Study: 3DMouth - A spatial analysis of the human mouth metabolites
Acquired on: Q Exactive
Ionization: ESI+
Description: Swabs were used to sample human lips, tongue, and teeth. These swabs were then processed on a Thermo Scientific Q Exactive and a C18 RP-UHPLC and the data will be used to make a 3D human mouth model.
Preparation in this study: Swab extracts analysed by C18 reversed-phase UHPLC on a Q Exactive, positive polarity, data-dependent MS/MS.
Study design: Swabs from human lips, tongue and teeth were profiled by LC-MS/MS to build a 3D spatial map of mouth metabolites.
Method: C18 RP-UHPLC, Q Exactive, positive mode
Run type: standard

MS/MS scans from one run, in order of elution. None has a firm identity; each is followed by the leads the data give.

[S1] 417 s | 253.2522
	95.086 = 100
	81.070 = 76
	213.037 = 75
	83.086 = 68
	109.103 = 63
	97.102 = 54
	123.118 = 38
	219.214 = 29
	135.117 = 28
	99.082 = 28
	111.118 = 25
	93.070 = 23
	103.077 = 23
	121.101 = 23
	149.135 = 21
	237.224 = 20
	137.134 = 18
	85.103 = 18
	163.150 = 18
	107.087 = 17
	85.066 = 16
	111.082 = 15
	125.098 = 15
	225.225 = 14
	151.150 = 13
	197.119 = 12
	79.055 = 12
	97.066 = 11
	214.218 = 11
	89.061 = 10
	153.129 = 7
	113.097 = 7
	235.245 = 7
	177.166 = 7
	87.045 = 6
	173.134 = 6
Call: Ion formula C17H33O+; adduct and structure open. This scan alone may not settle the call.
Peak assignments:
- 79.055 C6H7+ (loss of C11H26O)
- 81.070 C6H9+ (loss of C11H24O)
- 83.086 C6H11+ (loss of C11H22O)
- 85.066 C5H9O+ (loss of C12H24)
- 85.103 C6H13+ (loss of C11H20O)
- 93.070 C7H9+ (loss of C10H24O)
- 95.086 C7H11+ (loss of C10H22O)
- 97.066 C6H9O+ (loss of C11H24)
- 97.102 C7H13+ (loss of C10H20O)
- 99.082 C6H11O+ (loss of C11H22)
- 107.087 C8H11+ (loss of C9H22O)
- 109.103 C8H13+ (loss of C9H20O)
- 111.082 C7H11O+ (loss of C10H22)
- 111.118 C8H15+ (loss of C9H18O)
- 113.097 C7H13O+ (loss of C10H20)
- 121.101 C9H13+ (loss of C8H20O)
- 123.118 C9H15+ (loss of C8H18O)
- 125.098 C8H13O+ (loss of C9H20)
- 135.117 C10H15+ (loss of C7H18O)
- 137.134 C10H17+ (loss of C7H16O)
- 151.150 C11H19+ (loss of C6H14O)
- 153.129 C10H17O+ (loss of C7H16)
- 219.214 C16H27+ (loss of CH6O)
- 235.245 C17H31+ (loss of H2O)
- 237.224 C16H29O+ (loss of CH4)

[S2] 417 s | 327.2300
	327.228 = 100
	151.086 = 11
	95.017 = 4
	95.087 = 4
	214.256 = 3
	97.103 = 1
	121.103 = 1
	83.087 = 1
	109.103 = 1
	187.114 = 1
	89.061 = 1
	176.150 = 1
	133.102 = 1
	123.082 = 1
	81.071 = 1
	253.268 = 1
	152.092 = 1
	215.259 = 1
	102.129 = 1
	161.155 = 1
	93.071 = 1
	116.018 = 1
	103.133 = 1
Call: Best ion formula, uncertain: C20H32NaO2+. This scan alone may not settle the call.

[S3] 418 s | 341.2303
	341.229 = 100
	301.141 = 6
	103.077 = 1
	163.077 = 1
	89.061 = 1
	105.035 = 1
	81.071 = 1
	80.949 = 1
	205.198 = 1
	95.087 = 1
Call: Ion formula C17H34NaO5+; adduct and structure open. This ion alone may not settle the call.

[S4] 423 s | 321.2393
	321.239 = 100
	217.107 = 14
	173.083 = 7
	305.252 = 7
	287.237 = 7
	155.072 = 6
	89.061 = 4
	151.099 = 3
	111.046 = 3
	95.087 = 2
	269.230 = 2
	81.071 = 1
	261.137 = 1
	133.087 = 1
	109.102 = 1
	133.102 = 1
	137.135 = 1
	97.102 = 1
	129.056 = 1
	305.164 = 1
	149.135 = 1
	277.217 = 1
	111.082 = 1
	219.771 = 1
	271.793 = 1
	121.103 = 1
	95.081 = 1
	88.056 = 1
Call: Best ion formula, uncertain: C18H34NaO3+. This scan alone may not settle the call.

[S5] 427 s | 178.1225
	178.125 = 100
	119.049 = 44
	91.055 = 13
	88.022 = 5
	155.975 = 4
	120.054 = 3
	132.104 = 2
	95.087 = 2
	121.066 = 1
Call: Ion formula C11H16NO+; adduct and structure open. This scan alone may not settle the call.
Peak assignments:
- 91.055 C7H7+ (loss of C4H9NO)
- 95.087 C7H11+ (loss of C4H5NO)
- 119.049 C8H7O+ (loss of C3H9N)
- 178.125 C11H16NO+ (precursor)

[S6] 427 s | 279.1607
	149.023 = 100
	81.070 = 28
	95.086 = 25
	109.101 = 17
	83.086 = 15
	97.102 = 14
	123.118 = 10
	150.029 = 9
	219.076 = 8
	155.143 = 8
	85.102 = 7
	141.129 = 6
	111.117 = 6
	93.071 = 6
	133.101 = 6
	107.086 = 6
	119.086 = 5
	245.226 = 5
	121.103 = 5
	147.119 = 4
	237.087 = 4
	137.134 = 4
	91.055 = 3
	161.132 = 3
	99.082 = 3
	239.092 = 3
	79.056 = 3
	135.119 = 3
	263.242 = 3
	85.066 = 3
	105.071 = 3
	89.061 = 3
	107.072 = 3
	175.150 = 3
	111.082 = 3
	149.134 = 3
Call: Ion C16H23O4+, likely [M+H]+ of C16H22O4; structure open.
Peak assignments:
- 81.070 C6H9+ (loss of C10H14O4)
- 83.086 C6H11+ (loss of C10H12O4)
- 85.102 C6H13+ (loss of C10H10O4)
- 93.071 C7H9+ (loss of C9H14O4)
- 95.086 C7H11+ (loss of C9H12O4)
- 97.102 C7H13+ (loss of C9H10O4)
- 107.086 C8H11+ (loss of C8H12O4)
- 109.101 C8H13+ (loss of C8H10O4)
- 111.117 C8H15+ (loss of C8H8O4)
- 119.086 C9H11+ (loss of C7H12O4)
- 121.103 C9H13+ (loss of C7H10O4)
- 123.118 C9H15+ (loss of C7H8O4)
- 133.101 C10H13+ (loss of C6H10O4)
- 141.129 C9H17O+ (loss of C7H6O3)
- 147.119 C11H15+ (loss of C5H8O4)
- 149.023 C8H5O3+ (loss of C8H18O)
- 155.143 C10H19O+ (loss of C6H4O3)

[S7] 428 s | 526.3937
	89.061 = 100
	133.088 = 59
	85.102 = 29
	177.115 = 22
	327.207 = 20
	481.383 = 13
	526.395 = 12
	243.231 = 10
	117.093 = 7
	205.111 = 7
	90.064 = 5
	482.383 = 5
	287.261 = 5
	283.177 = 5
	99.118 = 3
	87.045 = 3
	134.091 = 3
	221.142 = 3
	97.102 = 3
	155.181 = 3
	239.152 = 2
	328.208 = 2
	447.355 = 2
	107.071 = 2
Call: Ion C26H56NO9+, likely [M+NH4]+ of C26H52O9; structure open. Class: Carboxylic acids and derivatives.
Ranked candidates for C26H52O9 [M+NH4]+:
- CCCCCCCCCCCOCCOCCOCCOCCOCCOCCOCCOC=O (in silico): 0.14
- something else: 0.86
Peak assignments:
- 85.102 C6H13+
- 89.061 C4H9O2+
- 117.093 C6H13O2+
- 133.088 C6H13O3+
- 177.115 C8H17O4+
- 243.231 C15H31O2+
- 283.177 C12H27O7+
- 287.261 C17H35O3+
- 526.395 C26H56NO9+ (precursor)

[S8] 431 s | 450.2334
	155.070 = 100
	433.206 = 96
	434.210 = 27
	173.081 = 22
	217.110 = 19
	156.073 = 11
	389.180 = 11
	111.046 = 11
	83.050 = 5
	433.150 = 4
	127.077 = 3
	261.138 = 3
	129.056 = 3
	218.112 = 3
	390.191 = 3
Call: [M+NH4]+ of C20H32O10, probably 1,4,7,14,17,20-hexaoxacyclohexacosane-8,13,21,26-tetrone, O=C1CCCCC(=O)OCCOCCOC(=O)CCCCC(=O)OCCOCCO1.
Ranked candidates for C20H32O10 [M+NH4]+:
- 1,4,7,14,17,20-hexaoxacyclohexacosane-8,13,21,26-tetrone, O=C1CCCCC(=O)OCCOCCOC(=O)CCCCC(=O)OCCOCCO1: 0.74
- something else: 0.26
Peak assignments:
- 83.050 C5H7O+
- 111.046 C6H7O2+
- 155.070 C8H11O3+
- 173.081 C8H13O4+
- 389.180 C18H29O9+ (loss of C2H7NO)
- 433.206 C20H33O10+ (loss of NH3)

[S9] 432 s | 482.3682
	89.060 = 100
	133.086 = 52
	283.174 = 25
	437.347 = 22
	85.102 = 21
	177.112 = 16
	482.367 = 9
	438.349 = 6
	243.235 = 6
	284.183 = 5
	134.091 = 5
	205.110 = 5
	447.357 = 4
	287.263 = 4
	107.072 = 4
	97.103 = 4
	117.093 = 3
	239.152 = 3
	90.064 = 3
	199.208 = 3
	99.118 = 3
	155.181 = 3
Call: Ion C24H52NO8+, likely [M+NH4]+ of C24H48O8; structure open. Class: Carboxylic acids and derivatives.
Peak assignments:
- 85.102 C6H13+
- 89.060 C4H9O2+
- 133.086 C6H13O3+
- 177.112 C8H17O4+
- 205.110 C9H17O5+
- 243.235 C15H31O2+
- 283.174 C12H27O7+ (loss of C12H25NO)
- 437.347 C23H49O7+ (loss of CH3NO)
- 482.367 C24H52NO8+ (precursor)

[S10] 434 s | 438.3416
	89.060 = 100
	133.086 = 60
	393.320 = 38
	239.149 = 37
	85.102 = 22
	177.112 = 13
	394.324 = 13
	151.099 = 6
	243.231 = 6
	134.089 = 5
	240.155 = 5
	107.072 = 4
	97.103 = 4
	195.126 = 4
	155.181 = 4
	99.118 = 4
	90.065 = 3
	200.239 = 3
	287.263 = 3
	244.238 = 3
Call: Best ion formula, uncertain: C22H48NO7+. The call may need more than this one scan.
Peak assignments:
- 85.102 C6H13+
- 89.060 C4H9O2+
- 97.103 C7H13+
- 107.072 C4H11O3+
- 133.086 C6H13O3+
- 151.099 C6H15O4+
- 177.112 C8H17O4+
- 239.149 C10H23O6+ (loss of C12H25NO)
- 243.231 C15H31O2+ (loss of C7H17NO5)
- 393.320 C21H45O6+ (loss of CH3NO)

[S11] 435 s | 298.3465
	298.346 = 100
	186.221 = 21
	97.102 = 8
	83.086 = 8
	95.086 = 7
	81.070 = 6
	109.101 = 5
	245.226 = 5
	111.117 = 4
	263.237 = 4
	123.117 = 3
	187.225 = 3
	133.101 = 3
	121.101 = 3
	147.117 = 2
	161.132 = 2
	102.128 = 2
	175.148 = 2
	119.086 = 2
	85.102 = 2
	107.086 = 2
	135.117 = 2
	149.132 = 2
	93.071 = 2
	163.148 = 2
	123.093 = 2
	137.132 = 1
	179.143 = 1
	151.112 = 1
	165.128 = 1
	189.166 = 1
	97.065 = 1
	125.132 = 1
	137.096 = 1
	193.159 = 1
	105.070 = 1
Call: Best ion formula, uncertain: C20H44N+. This scan alone may not settle the call.

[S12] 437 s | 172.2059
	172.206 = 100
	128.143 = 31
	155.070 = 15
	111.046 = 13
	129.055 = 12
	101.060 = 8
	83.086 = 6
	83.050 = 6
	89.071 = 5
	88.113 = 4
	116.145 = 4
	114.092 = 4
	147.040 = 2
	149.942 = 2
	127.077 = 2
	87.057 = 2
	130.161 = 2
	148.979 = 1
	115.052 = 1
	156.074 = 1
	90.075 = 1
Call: Best ion formula, uncertain: C11H26N+. The call may need more than this one scan.

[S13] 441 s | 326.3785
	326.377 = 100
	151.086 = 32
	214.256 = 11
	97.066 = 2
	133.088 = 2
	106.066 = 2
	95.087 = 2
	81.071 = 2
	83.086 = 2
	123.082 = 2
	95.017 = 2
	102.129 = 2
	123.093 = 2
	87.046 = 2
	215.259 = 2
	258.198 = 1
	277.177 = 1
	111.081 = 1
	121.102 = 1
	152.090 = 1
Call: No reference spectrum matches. Formula: undetermined. Small ions: 106.066 C7H8N+, 102.129 C6H16N+, 95.087 C7H11+, 83.086 C6H11+, 81.071 C6H9+.

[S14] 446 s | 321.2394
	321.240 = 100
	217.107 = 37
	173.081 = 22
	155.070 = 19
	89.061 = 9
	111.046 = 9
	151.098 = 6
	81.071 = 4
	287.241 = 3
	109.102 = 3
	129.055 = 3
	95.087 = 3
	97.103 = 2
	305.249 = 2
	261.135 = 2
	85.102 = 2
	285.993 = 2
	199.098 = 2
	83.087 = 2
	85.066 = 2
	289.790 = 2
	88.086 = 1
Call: Best ion formula, uncertain: C18H34NaO3+. This scan alone may not settle the call.

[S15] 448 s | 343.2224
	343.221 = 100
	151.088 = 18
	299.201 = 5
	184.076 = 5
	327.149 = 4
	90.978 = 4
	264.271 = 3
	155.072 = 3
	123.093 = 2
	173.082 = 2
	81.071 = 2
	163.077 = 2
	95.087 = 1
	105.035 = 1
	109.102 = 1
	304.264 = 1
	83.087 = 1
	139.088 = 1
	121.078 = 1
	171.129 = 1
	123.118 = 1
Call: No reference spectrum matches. Formula candidates: C17H31N2O5+ (72% of fragment height). Small ions: 123.093 C7H11N2+, 109.102 C8H13+, 95.087 C7H11+, 83.087 C6H11+, 81.071 C6H9+.

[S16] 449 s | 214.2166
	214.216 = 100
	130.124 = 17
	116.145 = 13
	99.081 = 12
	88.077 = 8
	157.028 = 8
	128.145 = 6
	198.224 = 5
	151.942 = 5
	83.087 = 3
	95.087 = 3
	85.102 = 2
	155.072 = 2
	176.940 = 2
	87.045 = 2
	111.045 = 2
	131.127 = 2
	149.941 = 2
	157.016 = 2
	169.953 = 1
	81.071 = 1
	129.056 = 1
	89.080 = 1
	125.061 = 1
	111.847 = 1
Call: Ion C13H28NO+, likely [M+H]+ of C13H27NO; structure open. This scan alone may not settle the call.
Peak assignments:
- 81.071 C6H9+ (loss of C7H19NO)
- 83.087 C6H11+ (loss of C7H17NO)
- 85.102 C6H13+ (loss of C7H15NO)
- 88.077 C4H10NO+ (loss of C9H18)
- 95.087 C7H11+ (loss of C6H17NO)
- 99.081 C6H11O+ (loss of C7H17N)
- 116.145 C7H18N+ (loss of C6H10O)
- 128.145 C8H18N+ (loss of C5H10O)
- 130.124 C7H16NO+ (loss of C6H12)
- 214.216 C13H28NO+ (precursor)
